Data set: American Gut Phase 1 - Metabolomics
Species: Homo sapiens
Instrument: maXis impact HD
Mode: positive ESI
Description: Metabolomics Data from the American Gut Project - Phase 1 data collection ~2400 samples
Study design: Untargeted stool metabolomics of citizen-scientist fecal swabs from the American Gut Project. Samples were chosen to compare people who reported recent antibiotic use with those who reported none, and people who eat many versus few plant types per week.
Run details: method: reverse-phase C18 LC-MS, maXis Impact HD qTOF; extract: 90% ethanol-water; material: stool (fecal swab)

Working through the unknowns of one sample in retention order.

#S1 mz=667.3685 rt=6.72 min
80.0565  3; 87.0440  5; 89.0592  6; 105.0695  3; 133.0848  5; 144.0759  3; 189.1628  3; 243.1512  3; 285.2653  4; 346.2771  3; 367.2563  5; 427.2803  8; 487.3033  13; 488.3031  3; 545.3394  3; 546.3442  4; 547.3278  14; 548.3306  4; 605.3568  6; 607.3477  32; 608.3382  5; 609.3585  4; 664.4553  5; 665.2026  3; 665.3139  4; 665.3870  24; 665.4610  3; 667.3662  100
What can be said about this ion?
Neutral losses: C2H4O2 to 607.3477, C6H12O6 to 487.3033. Small ions: 144.0759 C5H10N3O2+, 105.0695 C8H9+, 89.0592 C4H9O2+, 87.0440 C4H7O2+.

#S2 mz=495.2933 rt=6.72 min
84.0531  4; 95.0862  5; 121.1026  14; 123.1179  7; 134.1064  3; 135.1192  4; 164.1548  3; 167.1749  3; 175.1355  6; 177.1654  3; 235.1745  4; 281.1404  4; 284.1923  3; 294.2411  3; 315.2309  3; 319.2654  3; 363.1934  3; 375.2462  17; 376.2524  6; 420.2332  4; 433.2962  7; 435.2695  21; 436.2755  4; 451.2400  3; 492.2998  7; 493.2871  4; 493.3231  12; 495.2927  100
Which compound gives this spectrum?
Best ion formula, uncertain: C25H44NaO8+. A better scan would help confirm this.

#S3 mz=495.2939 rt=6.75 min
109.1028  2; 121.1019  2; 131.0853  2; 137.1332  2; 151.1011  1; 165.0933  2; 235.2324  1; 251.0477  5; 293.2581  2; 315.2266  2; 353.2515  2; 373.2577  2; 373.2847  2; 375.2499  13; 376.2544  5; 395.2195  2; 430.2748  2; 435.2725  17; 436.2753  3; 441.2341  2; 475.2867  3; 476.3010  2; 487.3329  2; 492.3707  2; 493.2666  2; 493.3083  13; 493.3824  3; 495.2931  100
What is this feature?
Best ion formula, uncertain: C25H44NaO8+. A better scan would help confirm this.

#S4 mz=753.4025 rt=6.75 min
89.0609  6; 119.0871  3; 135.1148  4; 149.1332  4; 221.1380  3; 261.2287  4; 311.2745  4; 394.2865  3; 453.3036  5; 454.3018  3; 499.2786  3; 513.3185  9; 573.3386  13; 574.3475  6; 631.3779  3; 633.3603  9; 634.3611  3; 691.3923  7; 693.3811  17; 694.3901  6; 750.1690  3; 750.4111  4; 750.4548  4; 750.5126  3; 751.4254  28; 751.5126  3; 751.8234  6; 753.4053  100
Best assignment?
Neutral losses: C2H4O2 to 693.3811, C6H12O6 to 573.3386. Small ions: 149.1332 C11H17+.

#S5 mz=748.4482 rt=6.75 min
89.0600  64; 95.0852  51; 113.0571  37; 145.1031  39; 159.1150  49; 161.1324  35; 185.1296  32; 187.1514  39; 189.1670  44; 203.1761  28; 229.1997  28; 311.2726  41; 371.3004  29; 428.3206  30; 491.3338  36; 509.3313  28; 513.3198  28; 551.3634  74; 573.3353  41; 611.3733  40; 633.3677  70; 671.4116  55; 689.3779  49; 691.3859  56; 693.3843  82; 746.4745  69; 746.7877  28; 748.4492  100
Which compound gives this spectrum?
Best ion formula, uncertain: C37H66NO14+.

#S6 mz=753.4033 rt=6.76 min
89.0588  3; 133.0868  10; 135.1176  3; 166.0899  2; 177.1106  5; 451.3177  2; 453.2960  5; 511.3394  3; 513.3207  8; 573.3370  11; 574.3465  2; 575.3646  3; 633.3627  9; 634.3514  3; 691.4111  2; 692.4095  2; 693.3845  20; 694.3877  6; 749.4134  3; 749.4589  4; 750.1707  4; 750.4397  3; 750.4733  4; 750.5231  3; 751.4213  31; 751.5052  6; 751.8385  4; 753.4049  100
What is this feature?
Neutral losses: C6H12O6 to 573.3370. Small ions: 135.1176 C10H15+, 89.0588 C4H9O2+.

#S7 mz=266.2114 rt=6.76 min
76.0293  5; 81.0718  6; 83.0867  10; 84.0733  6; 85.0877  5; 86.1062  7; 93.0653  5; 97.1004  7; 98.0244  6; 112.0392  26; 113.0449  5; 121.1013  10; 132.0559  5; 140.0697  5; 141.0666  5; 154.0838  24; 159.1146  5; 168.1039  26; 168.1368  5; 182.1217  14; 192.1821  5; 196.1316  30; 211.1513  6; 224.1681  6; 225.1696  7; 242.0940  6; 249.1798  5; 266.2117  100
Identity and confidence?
The ion is C16H28NO2+.

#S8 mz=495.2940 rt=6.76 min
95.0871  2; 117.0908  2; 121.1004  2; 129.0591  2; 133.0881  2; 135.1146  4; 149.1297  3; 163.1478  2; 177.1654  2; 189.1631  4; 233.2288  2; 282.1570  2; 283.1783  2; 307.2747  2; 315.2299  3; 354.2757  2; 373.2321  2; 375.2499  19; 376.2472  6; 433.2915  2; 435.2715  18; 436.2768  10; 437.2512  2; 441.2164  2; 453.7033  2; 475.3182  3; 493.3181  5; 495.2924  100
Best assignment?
Best ion formula, uncertain: C25H44NaO8+. A better scan would help confirm this.
Peaks: 495.2924 C25H44NaO8+ precursor; 435.2715 C23H40NaO6+ (loss of C2H4O2); 433.2915 C24H42NaO5+ (loss of CH2O3); 373.2321 C21H34NaO4+ (loss of C4H10O4); 315.2299 C19H32NaO2+ (loss of C6H12O6); 189.1631 C14H21+; 163.1478 C12H19+; 121.1004 C9H13+; 117.0908 C6H13O2+
